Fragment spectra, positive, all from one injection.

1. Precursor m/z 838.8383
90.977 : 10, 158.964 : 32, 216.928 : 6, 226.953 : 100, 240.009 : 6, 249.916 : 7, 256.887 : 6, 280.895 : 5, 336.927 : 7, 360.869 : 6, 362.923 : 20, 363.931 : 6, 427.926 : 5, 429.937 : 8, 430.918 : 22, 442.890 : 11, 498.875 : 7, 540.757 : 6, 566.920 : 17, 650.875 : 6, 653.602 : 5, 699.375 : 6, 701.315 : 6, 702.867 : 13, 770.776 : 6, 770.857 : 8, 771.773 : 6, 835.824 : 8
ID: Probably not a sample metabolite as such: salt cluster ion, C12H8O20F6Na11+. A better scan would help confirm this. Estimated probability 0.87. Eluted at 449 s.

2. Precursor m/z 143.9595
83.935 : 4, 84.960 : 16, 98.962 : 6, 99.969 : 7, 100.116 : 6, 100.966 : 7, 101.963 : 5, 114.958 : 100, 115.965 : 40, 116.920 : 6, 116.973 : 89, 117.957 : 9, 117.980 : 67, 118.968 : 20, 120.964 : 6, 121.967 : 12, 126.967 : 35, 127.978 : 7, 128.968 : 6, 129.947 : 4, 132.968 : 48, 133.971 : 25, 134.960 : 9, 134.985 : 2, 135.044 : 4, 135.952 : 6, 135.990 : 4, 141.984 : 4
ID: Likely inorganic or metal-containing ion. Estimated probability 0.80. Eluted at 451 s.

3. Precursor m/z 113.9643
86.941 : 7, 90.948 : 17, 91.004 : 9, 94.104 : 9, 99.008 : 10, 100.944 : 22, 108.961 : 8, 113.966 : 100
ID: Likely inorganic or metal-containing ion. Estimated probability 0.80. Eluted at 456 s.

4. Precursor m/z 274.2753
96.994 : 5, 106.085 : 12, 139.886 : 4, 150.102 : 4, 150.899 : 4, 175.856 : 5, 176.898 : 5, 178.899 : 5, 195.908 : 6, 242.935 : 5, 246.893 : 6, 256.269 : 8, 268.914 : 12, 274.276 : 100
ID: Best ion formula, uncertain: C16H36NO2+. Eluted at 451 s.

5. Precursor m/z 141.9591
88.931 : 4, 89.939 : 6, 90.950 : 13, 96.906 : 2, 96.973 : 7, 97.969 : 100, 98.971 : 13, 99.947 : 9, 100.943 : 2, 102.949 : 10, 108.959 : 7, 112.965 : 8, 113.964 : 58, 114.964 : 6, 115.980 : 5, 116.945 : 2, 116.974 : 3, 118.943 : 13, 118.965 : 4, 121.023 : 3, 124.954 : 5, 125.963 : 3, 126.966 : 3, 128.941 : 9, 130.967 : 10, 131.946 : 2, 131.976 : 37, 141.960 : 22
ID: Likely inorganic or metal-containing ion. Estimated probability 0.80. Eluted at 456 s.

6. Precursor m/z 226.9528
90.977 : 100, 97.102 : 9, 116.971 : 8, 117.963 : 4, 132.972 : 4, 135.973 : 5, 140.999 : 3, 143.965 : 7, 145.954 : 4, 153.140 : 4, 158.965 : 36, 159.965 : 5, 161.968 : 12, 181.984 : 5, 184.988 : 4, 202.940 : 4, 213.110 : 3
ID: Probably not a sample metabolite as such: salt cluster ion, C3HO4F3Na3+. Estimated probability 0.97. Eluted at 449 s.

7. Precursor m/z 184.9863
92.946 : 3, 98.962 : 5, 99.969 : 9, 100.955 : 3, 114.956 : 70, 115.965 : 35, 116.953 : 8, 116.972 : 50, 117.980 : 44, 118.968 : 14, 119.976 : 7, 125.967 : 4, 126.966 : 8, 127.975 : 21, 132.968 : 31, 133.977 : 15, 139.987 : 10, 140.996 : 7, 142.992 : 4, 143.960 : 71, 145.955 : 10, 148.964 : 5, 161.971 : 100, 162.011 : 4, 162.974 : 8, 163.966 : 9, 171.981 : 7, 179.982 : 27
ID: Likely inorganic or metal-containing ion. Estimated probability 0.80. Eluted at 451 s.

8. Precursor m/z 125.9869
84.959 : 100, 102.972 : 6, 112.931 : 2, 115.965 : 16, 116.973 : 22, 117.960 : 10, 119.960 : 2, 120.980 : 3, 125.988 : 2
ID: Likely inorganic or metal-containing ion. Estimated probability 0.80. Eluted at 452 s.

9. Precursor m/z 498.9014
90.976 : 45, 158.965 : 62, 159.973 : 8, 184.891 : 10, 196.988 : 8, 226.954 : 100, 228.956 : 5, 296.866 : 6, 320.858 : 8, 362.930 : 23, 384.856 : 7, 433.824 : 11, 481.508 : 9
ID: Likely inorganic or metal-containing ion. Estimated probability 0.80. Eluted at 450 s.

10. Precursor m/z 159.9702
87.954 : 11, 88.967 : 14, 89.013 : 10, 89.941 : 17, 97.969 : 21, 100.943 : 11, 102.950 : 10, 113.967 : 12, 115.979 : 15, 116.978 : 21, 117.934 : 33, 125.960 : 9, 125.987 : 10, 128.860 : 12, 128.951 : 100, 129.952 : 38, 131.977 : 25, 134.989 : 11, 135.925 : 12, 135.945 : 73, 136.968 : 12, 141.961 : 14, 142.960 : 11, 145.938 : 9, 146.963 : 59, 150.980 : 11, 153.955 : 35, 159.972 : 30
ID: Likely inorganic or metal-containing ion. Estimated probability 0.80. Eluted at 457 s.

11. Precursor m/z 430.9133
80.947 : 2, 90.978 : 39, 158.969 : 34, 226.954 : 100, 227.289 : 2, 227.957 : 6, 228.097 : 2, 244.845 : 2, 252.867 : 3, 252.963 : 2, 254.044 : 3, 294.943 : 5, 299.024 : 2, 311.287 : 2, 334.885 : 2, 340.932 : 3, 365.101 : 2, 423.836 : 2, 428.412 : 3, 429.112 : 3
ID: Likely inorganic or metal-containing ion. Estimated probability 0.80. Eluted at 450 s.

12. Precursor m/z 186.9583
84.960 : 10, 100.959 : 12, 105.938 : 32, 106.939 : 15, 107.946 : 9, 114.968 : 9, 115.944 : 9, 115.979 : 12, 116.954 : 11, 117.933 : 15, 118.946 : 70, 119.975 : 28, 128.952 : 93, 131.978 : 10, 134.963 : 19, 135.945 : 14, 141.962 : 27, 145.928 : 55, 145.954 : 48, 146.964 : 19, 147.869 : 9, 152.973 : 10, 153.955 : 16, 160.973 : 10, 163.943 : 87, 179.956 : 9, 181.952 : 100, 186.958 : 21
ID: Likely inorganic or metal-containing ion. A better scan would help confirm this. Estimated probability 0.72. Eluted at 457 s.

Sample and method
Sample origin: Homo sapiens
Acquired on: maXis
Preparation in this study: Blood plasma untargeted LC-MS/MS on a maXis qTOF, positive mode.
Run details: material: blood plasma; clinical group: before antibiotics; treatment: probe drugs (omeprazole, dextromethorphan, caffeine, midazolam); time: 005 min after dosing; method: LC-MS/MS positive mode maXis
Data set: INN - Drug Metabolism Blood
Repository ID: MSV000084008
